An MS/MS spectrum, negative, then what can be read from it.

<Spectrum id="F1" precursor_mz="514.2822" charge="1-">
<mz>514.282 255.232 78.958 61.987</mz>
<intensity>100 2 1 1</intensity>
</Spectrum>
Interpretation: Tentative composition C26H44NO7S-. This scan alone may not settle the call. Retention 117 s. Energy setting: 35.
Peak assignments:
- 255.232 = C16H31O2-
- 514.282 = precursor

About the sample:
Organism: Mus musculus
MS platform: Thermo Q Exactive Orbitrap
Study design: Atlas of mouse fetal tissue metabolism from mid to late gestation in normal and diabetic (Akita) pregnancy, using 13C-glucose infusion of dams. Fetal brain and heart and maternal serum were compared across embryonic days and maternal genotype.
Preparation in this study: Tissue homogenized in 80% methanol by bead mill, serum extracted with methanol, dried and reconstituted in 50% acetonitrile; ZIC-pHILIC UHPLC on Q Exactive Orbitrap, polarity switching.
Material: maternal serum
Health: diabetic pregnancy (hyperglycemic)
Treatment: 13C-glucose infusion of dam for 3 hours
Genotype: Akita diabetic dam
Time: embryonic day 12
Data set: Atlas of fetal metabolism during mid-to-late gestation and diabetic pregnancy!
